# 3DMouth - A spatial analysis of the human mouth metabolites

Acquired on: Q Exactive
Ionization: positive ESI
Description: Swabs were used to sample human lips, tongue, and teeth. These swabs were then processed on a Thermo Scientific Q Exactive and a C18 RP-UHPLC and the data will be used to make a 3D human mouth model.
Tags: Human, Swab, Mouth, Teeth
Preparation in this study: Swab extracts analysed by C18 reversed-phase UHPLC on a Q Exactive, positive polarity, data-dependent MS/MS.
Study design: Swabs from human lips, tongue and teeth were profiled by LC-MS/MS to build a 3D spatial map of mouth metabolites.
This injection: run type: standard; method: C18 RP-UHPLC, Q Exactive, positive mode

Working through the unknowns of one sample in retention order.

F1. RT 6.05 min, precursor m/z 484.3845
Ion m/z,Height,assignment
85.1017,22.7,C6H13+
87.0454,3.1,
89.0602,100.0,C4H9O2+
90.0645,5.1,
117.0926,3.4,
133.0859,57.6,C6H13O3+
134.0910,4.7,
141.1636,4.9,C10H21+
177.1121,16.8,C8H17O4+
185.1902,4.0,C12H25O+
229.2198,5.7,
273.2419,4.9,
327.2007,9.9,C14H31O8+
467.3581,13.0,C24H51O8+ (loss of NH3)
468.3593,5.5,
What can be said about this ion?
[M+NH4]+ of C24H50O8; a weak lead is CCCCCCCCCCOCCOCCOCCOCCOCCOCCOCCO or something close to it. Class: Organooxygen compounds. Estimated probability 0.66.
Candidates for C24H50O8 [M+NH4]+, with the chance of each: CCCCCCCCCCOCCOCCOCCOCCOCCOCCOCCO 0.66 | other 0.34

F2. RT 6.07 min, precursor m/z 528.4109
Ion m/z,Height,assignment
85.1017,22.7,C6H13+
87.0455,4.1,C4H7O2+
89.0602,100.0,C4H9O2+
90.0635,5.2,
107.0719,3.3,
117.0912,5.5,C6H13O2+
133.0859,54.2,C6H13O3+
134.0893,3.6,
141.1636,4.0,
177.1120,18.6,C8H17O4+
185.1898,3.6,
221.1420,3.4,
229.2159,6.6,C14H29O2+
273.2466,4.3,
371.2271,5.1,C16H35O9+
511.3824,8.9,C26H55O9+ (loss of NH3)
512.3870,3.5,
Annotation?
[M+NH4]+ of C26H54O9; a weak lead is CCCCCCCCCCOCCOCCOCCOCCOCCOCCOCCOCCO or something close to it. Estimated probability 0.69.
Candidates for C26H54O9 [M+NH4]+, with the chance of each: CCCCCCCCCCOCCOCCOCCOCCOCCOCCOCCOCCO 0.69 | other 0.31

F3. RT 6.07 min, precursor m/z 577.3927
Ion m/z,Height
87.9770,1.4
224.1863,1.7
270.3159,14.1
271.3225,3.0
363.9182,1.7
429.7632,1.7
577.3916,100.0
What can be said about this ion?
The ion is C28H58NaO10+. Another ion of the same compound would help confirm this.

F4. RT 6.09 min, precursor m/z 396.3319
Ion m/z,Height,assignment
83.0869,3.3,
85.1018,24.7,C6H13+
89.0602,100.0,C4H9O2+
90.0636,5.9,
107.0719,3.2,
133.0860,57.4,C6H13O3+
134.0893,3.7,
151.0967,3.6,
177.1122,10.1,C8H17O4+
185.1908,3.5,
229.2199,6.3,
239.1486,23.9,C10H23O6+
240.1561,4.3,
379.3053,27.0,C20H43O6+ (loss of NH3)
380.3094,8.1,
What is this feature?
[M+NH4]+ of C20H42O6; a weak lead is 2-[2-[2-[2-(2-decoxyethoxy)ethoxy]ethoxy]ethoxy]ethanol, CCCCCCCCCCOCCOCCOCCOCCOCCO or something close to it. Class: Organooxygen compounds. Estimated probability 0.51.
Candidates for C20H42O6 [M+NH4]+, with the chance of each: 2-[2-[2-[2-(2-decoxyethoxy)ethoxy]ethoxy]ethoxy]ethanol, CCCCCCCCCCOCCOCCOCCOCCOCCO 0.51 | CCCCC(C)CCCCOCCOCCOCCOCCOCCO 0.06 | CCCCCCC(C)CCOCCOCCOCCOCCOCCO 0.05 | CC(C)CCCCCCCOCCOCCOCCOCCOCCO 0.04 | CCCCCC(C)CCCOCCOCCOCCOCCOCCO 0.04 | other 0.30

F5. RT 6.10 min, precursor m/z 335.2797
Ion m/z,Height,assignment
85.1017,22.6,C6H13+
89.0602,100.0,
90.0643,3.1,
107.0706,5.9,C4H11O3+
133.0860,33.4,
151.0965,7.6,C6H15O4+
177.1125,5.8,
195.1228,20.2,C8H19O5+
335.2842,5.7,C18H39O5+ (precursor)
Annotation?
[M+H]+ of C18H38O5; a weak lead is 2-[2-[2-(2-decoxyethoxy)ethoxy]ethoxy]ethanol, CCCCCCCCCCOCCOCCOCCOCCO or something close to it. Class: Organooxygen compounds. Estimated probability 0.56.
Candidates for C18H38O5 [M+H]+, with the chance of each: 2-[2-[2-(2-decoxyethoxy)ethoxy]ethoxy]ethanol, CCCCCCCCCCOCCOCCOCCOCCO 0.56 | 2-[2-[2-[2-(3-methylnonoxy)ethoxy]ethoxy]ethoxy]ethanol, CCCCCCC(C)CCOCCOCCOCCOCCO 0.06 | 2-[2-[2-[2-(2-methylnonoxy)ethoxy]ethoxy]ethoxy]ethanol, CCCCCCCC(C)COCCOCCOCCOCCO 0.03 | other 0.35

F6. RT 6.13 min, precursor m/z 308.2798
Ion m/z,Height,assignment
85.1026,21.0,C6H13+
89.0602,100.0,
107.0717,5.3,C4H11O3+
133.0859,26.4,
151.0965,70.4,C6H15O4+
152.1011,4.7,
291.2526,19.7,C16H35O4+ (loss of NH3)
292.2612,5.3,
What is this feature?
[M+NH4]+ of C16H34O4; a weak lead is 2-[2-(2-decoxyethoxy)ethoxy]ethanol, CCCCCCCCCCOCCOCCOCCO or something close to it. Class: Organooxygen compounds. Estimated probability 0.56.
Candidates for C16H34O4 [M+NH4]+, with the chance of each: 2-[2-(2-decoxyethoxy)ethoxy]ethanol, CCCCCCCCCCOCCOCCOCCO 0.56 | 2-[2-[2-(8-methylnonoxy)ethoxy]ethoxy]ethanol, CC(C)CCCCCCCOCCOCCOCCO 0.11 | other 0.33

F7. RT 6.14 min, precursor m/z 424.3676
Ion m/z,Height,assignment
85.1025,20.2,C6H13+
87.0451,5.1,C4H7O2+
89.0603,100.0,
90.0643,7.8,
90.9778,16.5,
133.0877,53.1,
149.0267,3.9,
177.1141,7.1,
220.9366,8.1,
239.1523,16.6,C10H23O6+
253.7385,4.6,
288.9275,6.3,
379.3127,22.0,
380.3133,4.9,
424.3667,5.9,C22H50NO6+ (precursor)
Which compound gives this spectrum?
[M+NH4]+ of C22H46O6; a weak lead is Laureth-5, CCCCCCCCCCCCOCCOCCOCCOCCOCCO or something close to it. Class: Organooxygen compounds. Estimated probability 0.67.
Candidates for C22H46O6 [M+NH4]+, with the chance of each: Laureth-5, CCCCCCCCCCCCOCCOCCOCCOCCOCCO 0.67 | CCCCCCCC(C)CCCOCCOCCOCCOCCOCCO 0.03 | CCCCCCCCC(C)CCOCCOCCOCCOCCOCCO 0.03 | other 0.27

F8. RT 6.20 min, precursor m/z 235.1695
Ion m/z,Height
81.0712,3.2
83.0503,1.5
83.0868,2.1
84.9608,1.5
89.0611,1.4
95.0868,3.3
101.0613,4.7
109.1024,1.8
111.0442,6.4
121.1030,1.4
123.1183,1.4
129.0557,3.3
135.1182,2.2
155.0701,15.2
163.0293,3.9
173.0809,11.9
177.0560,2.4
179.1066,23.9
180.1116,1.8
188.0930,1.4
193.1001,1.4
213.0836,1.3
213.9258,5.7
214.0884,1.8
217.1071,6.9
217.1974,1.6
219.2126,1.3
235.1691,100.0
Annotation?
Best ion formula, uncertain: C15H23O2+.

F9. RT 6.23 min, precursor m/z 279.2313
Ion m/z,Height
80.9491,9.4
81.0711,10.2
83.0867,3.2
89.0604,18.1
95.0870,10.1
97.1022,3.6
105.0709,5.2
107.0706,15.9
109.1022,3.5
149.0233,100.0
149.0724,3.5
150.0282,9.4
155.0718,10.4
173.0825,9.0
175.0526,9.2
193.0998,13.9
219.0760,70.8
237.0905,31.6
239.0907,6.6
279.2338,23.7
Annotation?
The ion is C18H31O2+. A better scan would help confirm this. Some main peaks are unassigned, so the spectrum may be mixed.

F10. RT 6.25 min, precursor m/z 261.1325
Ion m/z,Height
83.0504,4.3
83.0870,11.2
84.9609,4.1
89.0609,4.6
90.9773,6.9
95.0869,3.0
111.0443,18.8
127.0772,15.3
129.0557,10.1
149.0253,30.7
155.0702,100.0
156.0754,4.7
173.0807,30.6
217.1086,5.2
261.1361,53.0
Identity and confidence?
Probably not a sample metabolite as such: magnesium adduct ion, MgC12H19N3O2+. Estimated probability 0.65.

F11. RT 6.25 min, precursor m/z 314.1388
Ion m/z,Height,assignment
103.0769,8.4,C5H11O2+
138.0565,6.5,C7H8NO2+
139.0883,14.5,
140.0722,6.5,C7H10NO2+
149.0615,9.4,C9H9O2+
232.9307,3.3,
268.0965,100.0,C16H14NO3+ (loss of C2H6O)
268.2992,17.3,
269.0999,22.1,
269.3072,5.1,
286.1071,65.4,C16H16NO4+ (loss of C2H4)
287.1112,15.1,
Annotation?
Likely Coumarin 314, CCOC(=O)c1cc2cc3c4c(c2oc1=O)CCCN4CCC3 (C18H19NO4, [M+H]+). Estimated probability 0.73.
Candidates for C18H19NO4 [M+H]+, with the chance of each: Coumarin 314, CCOC(=O)c1cc2cc3c4c(c2oc1=O)CCCN4CCC3 0.73 | other 0.27

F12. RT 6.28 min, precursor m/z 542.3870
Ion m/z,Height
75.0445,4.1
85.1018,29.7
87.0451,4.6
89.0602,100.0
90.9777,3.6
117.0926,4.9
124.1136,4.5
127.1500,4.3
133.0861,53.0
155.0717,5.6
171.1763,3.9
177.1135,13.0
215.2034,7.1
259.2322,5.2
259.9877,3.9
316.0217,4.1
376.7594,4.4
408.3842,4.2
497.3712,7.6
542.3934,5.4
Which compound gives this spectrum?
Small ions: 89.0602 C4H9O2+, 85.1018 C6H13+. Often a marker: 89.0602 (polyethylene glycol unit); isomers are possible.

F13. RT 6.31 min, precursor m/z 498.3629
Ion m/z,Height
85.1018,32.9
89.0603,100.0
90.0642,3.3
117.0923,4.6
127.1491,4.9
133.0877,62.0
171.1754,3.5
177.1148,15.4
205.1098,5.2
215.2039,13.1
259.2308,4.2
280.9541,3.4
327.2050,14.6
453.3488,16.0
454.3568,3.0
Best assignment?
Small ions: 89.0603 C4H9O2+, 85.1018 C6H13+. Often a marker: 89.0603 (polyethylene glycol unit); isomers are possible.

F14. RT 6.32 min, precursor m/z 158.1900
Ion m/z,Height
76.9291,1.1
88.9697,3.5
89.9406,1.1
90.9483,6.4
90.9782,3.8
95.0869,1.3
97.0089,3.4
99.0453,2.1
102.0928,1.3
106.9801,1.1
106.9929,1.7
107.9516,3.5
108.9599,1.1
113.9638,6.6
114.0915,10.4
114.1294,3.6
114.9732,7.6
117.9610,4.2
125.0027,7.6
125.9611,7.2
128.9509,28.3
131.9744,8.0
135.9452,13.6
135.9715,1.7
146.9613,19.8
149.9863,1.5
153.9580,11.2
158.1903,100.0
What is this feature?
Best ion formula, uncertain: C10H24N+. This spectrum alone may not be enough to confirm it.

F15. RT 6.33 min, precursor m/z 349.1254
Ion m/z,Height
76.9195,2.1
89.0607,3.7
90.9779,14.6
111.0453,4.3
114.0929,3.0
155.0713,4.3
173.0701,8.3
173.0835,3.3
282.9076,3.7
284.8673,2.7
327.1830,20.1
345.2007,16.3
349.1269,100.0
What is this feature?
Small ions: 114.0929 C6H12NO+, 89.0607 C4H9O2+. Often a marker: 89.0607 (polyethylene glycol unit); isomers are possible.

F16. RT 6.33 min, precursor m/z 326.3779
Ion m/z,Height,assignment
102.1281,5.7,C6H16N+
151.0863,0.6,
212.2371,0.6,
214.2527,16.2,C14H32N+
215.2561,3.0,
326.3777,100.0,C22H48N+ (precursor)
Which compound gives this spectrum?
Best ion formula, uncertain: C22H48N+. Estimated probability 0.77.

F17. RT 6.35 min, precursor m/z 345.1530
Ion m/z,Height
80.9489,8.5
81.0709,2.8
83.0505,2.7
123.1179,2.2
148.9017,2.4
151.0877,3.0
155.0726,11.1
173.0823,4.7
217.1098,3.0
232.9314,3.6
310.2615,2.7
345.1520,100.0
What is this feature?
The ion is C14H26NaO8+. Another ion of the same compound would help confirm this.

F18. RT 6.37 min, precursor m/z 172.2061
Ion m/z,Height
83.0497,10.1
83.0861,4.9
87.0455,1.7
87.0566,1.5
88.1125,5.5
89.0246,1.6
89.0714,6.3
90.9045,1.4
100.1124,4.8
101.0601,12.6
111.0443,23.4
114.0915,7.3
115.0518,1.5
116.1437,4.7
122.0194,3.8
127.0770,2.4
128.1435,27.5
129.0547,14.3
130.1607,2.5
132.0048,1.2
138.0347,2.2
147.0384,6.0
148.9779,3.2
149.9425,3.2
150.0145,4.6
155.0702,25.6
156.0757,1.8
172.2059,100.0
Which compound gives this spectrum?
Best ion formula, uncertain: C11H26N+. This spectrum alone may not be enough to confirm it.

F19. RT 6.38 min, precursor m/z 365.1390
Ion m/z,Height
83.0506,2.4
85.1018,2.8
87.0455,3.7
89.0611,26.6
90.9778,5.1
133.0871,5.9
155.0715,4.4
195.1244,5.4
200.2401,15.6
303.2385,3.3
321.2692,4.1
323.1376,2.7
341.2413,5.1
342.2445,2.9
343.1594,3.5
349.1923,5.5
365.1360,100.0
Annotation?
Best ion formula, uncertain: C20H22NaO5+. Another ion of the same compound would help confirm this.
